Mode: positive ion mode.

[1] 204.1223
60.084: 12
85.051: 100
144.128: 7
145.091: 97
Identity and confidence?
Best ion formula, uncertain: C9H18NO4+. This scan alone may not settle the call. Much of the strong signal is not assigned to this ion. It comes off at 2.7 min.

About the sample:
Source: Homo sapiens
Acquired on: LTQ Orbitrap Velos (Thermo Scientific)
Material: maternal plasma
Dataset: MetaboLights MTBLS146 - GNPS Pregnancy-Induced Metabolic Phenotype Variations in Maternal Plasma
